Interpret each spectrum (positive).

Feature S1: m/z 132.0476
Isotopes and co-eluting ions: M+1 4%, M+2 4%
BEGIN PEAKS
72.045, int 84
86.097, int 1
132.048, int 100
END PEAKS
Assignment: Ion C5H10NOS+, likely [M+H]+ of C5H9NOS; structure open. Retention 5.2 min. CE 30.
Assigned peaks: 72.045 C3H6NO+ (loss of C2H4S) | 132.048 C5H10NOS+ (precursor)

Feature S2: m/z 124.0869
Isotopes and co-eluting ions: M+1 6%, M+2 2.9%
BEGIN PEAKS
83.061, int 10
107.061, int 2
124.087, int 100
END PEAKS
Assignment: Composition C6H10N3+; not identified further. This scan alone may not settle the call. Retention 5.2 min. CE 30.
Assigned peaks: 83.061 C4H7N2+ (loss of C2H3N) | 107.061 C6H7N2+ (loss of NH3) | 124.087 C6H10N3+ (precursor)

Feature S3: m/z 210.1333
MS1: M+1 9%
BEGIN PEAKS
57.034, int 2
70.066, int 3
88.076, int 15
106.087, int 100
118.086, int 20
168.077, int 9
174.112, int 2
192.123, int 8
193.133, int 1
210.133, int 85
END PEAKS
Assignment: Likely bis-tris, OCCN(CCO)C(CO)(CO)CO (C8H19NO5, [M+H]+). Class: Organonitrogen compounds. Retention 5.3 min. CE 30.
Structure candidates for C8H19NO5 [M+H]+, most likely first: bis-tris, OCCN(CCO)C(CO)(CO)CO (0.86) | other (0.14)
Assigned peaks: 88.076 C4H10NO+ | 106.087 C4H12NO2+ from *N(CCO)CCO | 118.086 C5H12NO2+ (loss of C3H8O3) | 192.123 C8H18NO4+ (loss of H2O) | 210.133 C8H20NO5+ (precursor)

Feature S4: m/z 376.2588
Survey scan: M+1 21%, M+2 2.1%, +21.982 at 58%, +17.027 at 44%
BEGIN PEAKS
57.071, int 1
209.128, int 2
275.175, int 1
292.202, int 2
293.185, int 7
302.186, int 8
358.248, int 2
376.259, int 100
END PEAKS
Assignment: Likely CC(C)(C)C(=O)Nc1cc(NC(=O)C(C)(C)C)cc(NC(=O)C(C)(C)C)c1 (C21H33N3O3, [M+H]+). Class: Benzene and substituted derivatives. Retention 5.5 min. CE 30.
Structure candidates for C21H33N3O3 [M+H]+, most likely first: CC(C)(C)C(=O)Nc1cc(NC(=O)C(C)(C)C)cc(NC(=O)C(C)(C)C)c1 (0.76) | other (0.24)
Assigned peaks: 57.071 C4H9+ from *C(C)(C)C | 209.128 C11H17N2O2+ | 275.175 C16H23N2O2+ from *c1cc(NC(=O)C(C)(C)C)cc(NC(=O)C(C)(C)C)c1 | 292.202 C16H26N3O2+ from *Nc1cc(NC(=O)C(C)(C)C)cc(NC(=O)C(C)(C)C)c1 | 293.185 C16H25N2O3+ (loss of C5H9N) | 302.186 C17H24N3O2+ (loss of C4H10O) | 358.248 C21H32N3O2+ (loss of H2O) | 376.259 C21H34N3O3+ (precursor)

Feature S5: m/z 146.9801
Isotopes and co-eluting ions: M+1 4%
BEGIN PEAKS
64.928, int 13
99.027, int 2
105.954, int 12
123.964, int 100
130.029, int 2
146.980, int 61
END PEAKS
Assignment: Probably not a sample metabolite as such: magnesium adduct ion, MgC2H4N2O2Cl+. Retention 5.5 min. CE 30.

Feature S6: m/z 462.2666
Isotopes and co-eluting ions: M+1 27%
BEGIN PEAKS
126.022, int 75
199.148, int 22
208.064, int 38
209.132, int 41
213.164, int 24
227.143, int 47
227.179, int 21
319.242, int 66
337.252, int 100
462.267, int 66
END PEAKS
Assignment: Best ion formula, uncertain: C26H40NO4S+. Retention 5.9 min. CE 30.
Assigned peaks: 126.022 C2H8NO3S+ | 199.148 C15H19+ | 208.064 C7H14NO4S+ | 209.132 C16H17+ | 213.164 C16H21+ | 227.143 C16H19O+ | 227.179 C17H23+ | 319.242 C24H31+ | 337.252 C24H33O+ | 462.267 C26H40NO4S+ (precursor)

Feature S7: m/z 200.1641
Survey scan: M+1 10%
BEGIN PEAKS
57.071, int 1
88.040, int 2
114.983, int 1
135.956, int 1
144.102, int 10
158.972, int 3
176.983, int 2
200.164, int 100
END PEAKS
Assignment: Formula candidates: C11H22NO2+, score 0.67. The first would be C11H21NO2 as [M+H]+. Assuming C11H22NO2+: peaks explained: 144.102 C7H14NO2+, 88.040 C3H6NO2+, 57.071 C4H9+. Neutral losses: C4H8 to 144.102. Retention 5.9 min. CE 30.

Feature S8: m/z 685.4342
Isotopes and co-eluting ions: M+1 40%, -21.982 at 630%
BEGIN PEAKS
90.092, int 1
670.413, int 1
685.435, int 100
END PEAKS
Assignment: Composition C42H63NaO4P+; not identified further. This ion alone may not settle the call. Retention 6.0 min. CE 30.

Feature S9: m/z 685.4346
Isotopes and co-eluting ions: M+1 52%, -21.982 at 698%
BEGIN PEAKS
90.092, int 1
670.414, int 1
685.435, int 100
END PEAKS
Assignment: Composition C42H63NaO4P+; not identified further. This ion alone may not settle the call. Retention 6.1 min. CE 30.

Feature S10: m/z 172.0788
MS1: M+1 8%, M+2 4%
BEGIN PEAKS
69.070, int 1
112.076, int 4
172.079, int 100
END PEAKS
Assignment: Composition C8H14NOS+; not identified further. Retention 6.5 min. CE 30.
Assigned peaks: 69.070 C5H9+ | 112.076 C6H10NO+ (loss of C2H4S) | 172.079 C8H14NOS+ (precursor)

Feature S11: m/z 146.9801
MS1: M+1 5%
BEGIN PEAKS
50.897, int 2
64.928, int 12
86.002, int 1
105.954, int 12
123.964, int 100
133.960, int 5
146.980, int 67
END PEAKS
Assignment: Probably not a sample metabolite as such: magnesium adduct ion, MgC2H4N2O2Cl+. Retention 6.7 min. CE 30.

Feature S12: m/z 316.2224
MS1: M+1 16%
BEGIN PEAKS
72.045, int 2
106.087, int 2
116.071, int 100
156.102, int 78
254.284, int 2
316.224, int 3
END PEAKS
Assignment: Formula candidates: C15H30N3O4+, score 0.86. The first would be C15H29N3O4 as [M+H]+. Assuming C15H30N3O4+: peaks explained: 156.102 C8H14NO2+, 116.071 C5H10NO2+. Retention 6.8 min. CE 30.

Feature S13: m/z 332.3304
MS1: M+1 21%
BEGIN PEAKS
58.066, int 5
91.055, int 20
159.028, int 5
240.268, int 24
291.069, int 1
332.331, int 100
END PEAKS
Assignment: [M]+ of C23H42N; a weak lead is Benzyl-dimethyl-tetradecylammonium, CCCCCCCCCCCCCC[N+](C)(C)Cc1ccccc1 or something close to it. Class: Benzene and substituted derivatives. Retention 6.8 min. CE 30.
Structure candidates for C23H42N [M]+, most likely first: Benzyl-dimethyl-tetradecylammonium, CCCCCCCCCCCCCC[N+](C)(C)Cc1ccccc1 (0.58) | benzyl-dimethyl-(2-pentylnonyl)azanium, CCCCCCCC(CCCCC)C[N+](C)(C)Cc1ccccc1 (0.04) | other (0.38)
Assigned peaks: 58.066 C3H8N+ | 91.055 C7H7+ | 240.268 C16H34N+ (loss of C7H8) | 332.331 C23H42N+ (precursor)

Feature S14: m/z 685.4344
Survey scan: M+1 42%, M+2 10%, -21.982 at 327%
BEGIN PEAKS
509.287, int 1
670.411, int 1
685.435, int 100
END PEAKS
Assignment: Composition C42H63NaO4P+; not identified further. This ion alone may not settle the call. Retention 6.8 min. CE 30.

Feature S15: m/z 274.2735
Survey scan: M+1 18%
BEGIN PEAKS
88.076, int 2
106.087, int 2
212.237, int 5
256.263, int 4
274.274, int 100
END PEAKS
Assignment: Ion C16H36NO2+, likely [M+H]+ of C16H35NO2; structure open. Retention 6.9 min. CE 30.
Structure candidates for C16H35NO2 [M+H]+, most likely first: Lauryldiethanolamine, CCCCCCCCCCCCN(CCO)CCO (0.32) | other (0.68)
Assigned peaks: 88.076 C4H10NO+ | 106.087 C4H12NO2+ | 212.237 C14H30N+ (loss of C2H6O2) | 256.263 C16H34NO+ (loss of H2O) | 274.274 C16H36NO2+ (precursor)

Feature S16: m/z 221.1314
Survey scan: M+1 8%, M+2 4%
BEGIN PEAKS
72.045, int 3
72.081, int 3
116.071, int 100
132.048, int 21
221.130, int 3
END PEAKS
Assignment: Best ion formula, uncertain: C9H21N2O2S+. Retention 7.0 min. CE 30.
Assigned peaks: 116.071 C5H10NO2+ | 132.048 C5H10NOS+ (loss of C4H11NO) | 221.130 C9H21N2O2S+ (precursor)

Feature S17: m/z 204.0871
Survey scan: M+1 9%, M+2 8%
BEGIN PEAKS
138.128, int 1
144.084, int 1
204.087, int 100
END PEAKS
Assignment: Best ion formula, uncertain: C9H18NS2+. Retention 7.0 min. CE 30.
Structure candidates for C9H17NS2 [M+H]+, most likely first: CC1SC(C)N2CCCCC2S1 (0.25) | other (0.75)
Assigned peaks: 138.128 C9H16N+ (loss of H2S2) | 144.084 C7H14NS+ (loss of C2H4S) | 204.087 C9H18NS2+ (precursor)

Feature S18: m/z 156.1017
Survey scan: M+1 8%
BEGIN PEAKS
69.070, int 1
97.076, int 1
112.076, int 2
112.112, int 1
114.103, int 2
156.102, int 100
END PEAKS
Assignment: Best ion formula, uncertain: C8H14NO2+. Retention 7.2 min. CE 30.
Assigned peaks: 69.070 C5H9+ (loss of C3H5NO2) | 112.076 C6H10NO+ (loss of C2H4O) | 112.112 C7H14N+ (loss of CO2) | 156.102 C8H14NO2+ (precursor)

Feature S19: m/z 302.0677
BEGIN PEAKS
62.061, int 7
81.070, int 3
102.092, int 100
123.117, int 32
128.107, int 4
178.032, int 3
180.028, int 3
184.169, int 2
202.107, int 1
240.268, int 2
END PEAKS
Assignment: Low-mass fragments fit 123.117 C9H15+, 102.092 C5H12NO+. The spectrum may be mixed. Retention 7.2 min. CE 30.

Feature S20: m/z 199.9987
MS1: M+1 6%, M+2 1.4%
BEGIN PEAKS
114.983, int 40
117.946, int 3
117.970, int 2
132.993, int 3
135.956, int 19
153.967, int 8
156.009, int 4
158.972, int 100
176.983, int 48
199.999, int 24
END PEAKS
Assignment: Reads as inorganic or metal-containing ion. Retention 7.4 min. CE 30.

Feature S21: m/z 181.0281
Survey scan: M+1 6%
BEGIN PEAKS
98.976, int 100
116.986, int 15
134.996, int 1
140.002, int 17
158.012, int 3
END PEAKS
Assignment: Probably not a sample metabolite as such: calcium adduct ion, CaC6H9N2O2+. Retention 7.5 min. CE 30.

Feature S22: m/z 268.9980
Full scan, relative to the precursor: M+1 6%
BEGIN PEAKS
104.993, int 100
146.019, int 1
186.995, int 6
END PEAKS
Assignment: Probably not a sample metabolite as such: salt cluster ion, C6H9O6Na4+. This scan alone may not settle the call. Retention 7.5 min. CE 30.

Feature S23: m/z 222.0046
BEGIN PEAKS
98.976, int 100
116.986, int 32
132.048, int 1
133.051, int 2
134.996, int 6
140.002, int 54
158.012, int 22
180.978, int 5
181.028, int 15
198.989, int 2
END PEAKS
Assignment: Probably not a sample metabolite as such: calcium adduct ion, CaC6H9NO4Na+. The spectrum may be mixed. Retention 7.5 min. CE 30.

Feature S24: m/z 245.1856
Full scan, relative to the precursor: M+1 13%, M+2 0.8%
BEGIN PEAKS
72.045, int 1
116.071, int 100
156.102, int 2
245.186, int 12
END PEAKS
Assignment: Best ion formula, uncertain: C12H25N2O3+. Retention 7.5 min. CE 30.
Assigned peaks: 116.071 C5H10NO2+ | 245.186 C12H25N2O3+ (precursor)

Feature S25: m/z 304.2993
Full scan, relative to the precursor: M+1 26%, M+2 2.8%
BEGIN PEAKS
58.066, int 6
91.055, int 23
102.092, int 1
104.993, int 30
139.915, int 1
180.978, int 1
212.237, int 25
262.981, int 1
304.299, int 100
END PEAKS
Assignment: Composition C21H38N+; not identified further. Retention 7.5 min. CE 30.
Assigned peaks: 58.066 C3H8N+ | 91.055 C7H7+ | 212.237 C14H30N+ (loss of C7H8) | 304.299 C21H38N+ (precursor)

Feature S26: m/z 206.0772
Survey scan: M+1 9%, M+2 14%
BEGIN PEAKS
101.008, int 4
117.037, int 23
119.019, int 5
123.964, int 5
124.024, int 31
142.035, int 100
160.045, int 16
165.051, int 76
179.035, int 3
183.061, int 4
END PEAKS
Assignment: Probably not a sample metabolite as such: magnesium adduct ion, MgC8H12N3O2+. Retention 7.6 min. CE 30.

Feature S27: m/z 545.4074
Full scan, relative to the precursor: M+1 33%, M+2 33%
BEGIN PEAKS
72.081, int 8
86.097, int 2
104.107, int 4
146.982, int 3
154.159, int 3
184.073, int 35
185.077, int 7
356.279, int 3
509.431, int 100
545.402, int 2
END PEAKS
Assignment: Formula candidates: C30H58ClN2O4+, score 0.09. Retention 7.7 min. CE 30.

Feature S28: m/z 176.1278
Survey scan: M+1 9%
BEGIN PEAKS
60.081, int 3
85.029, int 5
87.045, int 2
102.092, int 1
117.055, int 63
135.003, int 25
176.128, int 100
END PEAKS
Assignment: Ion C8H18NO3+, likely [M]+ of C8H18NO3; structure open. Retention 7.8 min. CE 30.
Structure candidates for C8H18NO3 [M]+, most likely first: [(2R)-2-hydroxy-4-methoxy-4-oxobutyl]-trimethylazanium, COC(=O)CC(O)C[N+](C)(C)C (0.49) | other (0.51)
Assigned peaks: 60.081 C3H10N+ | 85.029 C4H5O2+ (loss of C4H13NO) | 117.055 C5H9O3+ (loss of C3H9N) | 176.128 C8H18NO3+ (precursor)

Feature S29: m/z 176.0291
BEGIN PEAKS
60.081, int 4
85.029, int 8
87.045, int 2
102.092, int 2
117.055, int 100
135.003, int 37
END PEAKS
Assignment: Unassigned. The spectrum may be mixed. Retention 7.8 min. CE 30.

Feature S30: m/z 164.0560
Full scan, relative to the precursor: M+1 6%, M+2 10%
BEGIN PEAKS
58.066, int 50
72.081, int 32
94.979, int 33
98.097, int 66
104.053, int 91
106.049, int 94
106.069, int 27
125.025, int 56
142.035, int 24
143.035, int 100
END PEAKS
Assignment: Low-mass fragments fit 58.066 C3H8N+. Retention 7.8 min. CE 30.

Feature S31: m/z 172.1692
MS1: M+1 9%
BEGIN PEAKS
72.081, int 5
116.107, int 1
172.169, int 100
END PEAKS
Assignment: Tentatively 1,2,2,6,6-Pentamethylpiperidin-4-ol, CN1C(C)(C)CC(O)CC1(C)C (C10H21NO, [M+H]+). Retention 7.8 min. CE 30.
Structure candidates for C10H21NO [M+H]+, most likely first: 1,2,2,6,6-Pentamethylpiperidin-4-ol, CN1C(C)(C)CC(O)CC1(C)C (0.53) | other (0.47)
Assigned peaks: 72.081 C4H10N+ | 116.107 C6H14NO+ (loss of C4H8) | 172.169 C10H22NO+ (precursor)

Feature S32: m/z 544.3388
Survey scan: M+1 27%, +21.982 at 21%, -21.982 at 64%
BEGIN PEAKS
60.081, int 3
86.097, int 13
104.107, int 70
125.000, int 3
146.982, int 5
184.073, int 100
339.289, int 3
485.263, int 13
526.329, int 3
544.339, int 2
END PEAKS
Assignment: Tentatively the lipid LPC 20:4 (C28H50NO7P, [M+H]+). Retention 7.9 min. CE 30.
Assigned peaks: 86.097 C5H12N+ | 104.107 C5H14NO+ | 184.073 C5H15NO4P+ | 544.339 C28H51NO7P+ (precursor)

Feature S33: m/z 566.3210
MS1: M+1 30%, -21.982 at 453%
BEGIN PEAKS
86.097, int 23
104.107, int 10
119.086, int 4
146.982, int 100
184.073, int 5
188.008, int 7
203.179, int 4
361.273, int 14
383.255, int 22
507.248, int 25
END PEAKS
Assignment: Ion C28H50NNaO7P+, likely [M+Na]+ of C28H50NO7P; structure open. Class: Glycerophospholipids. Retention 8.0 min. CE 30.
Assigned peaks: 86.097 C5H12N+ | 104.107 C5H14NO+ | 119.086 C9H11+ | 146.982 C2H5NaO4P+ | 188.008 C4H8NNaO4P+ | 203.179 C15H23+ | 507.248 C25H41NaO7P+ (loss of C3H9N)

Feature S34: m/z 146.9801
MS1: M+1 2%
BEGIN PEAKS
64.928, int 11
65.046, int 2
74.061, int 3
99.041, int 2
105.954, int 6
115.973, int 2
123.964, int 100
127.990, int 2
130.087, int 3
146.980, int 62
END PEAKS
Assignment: Probably not a sample metabolite as such: magnesium adduct ion, MgC2H4N2O2Cl+. Retention 8.0 min. CE 30.

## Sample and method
Organism or sample type: Mus musculus
Mass spectrometer: Thermo Q Exactive HF-X Orbitrap
This injection: genotype: wild type; extract: acetonitrile/methanol/water 4/4/2; material: Liver; treatment: fed (control); method: HILIC positive mode; chromatography: HILIC; Merck ZIC-HILIC (2.1x100 mm, 3.5 μm)
Project: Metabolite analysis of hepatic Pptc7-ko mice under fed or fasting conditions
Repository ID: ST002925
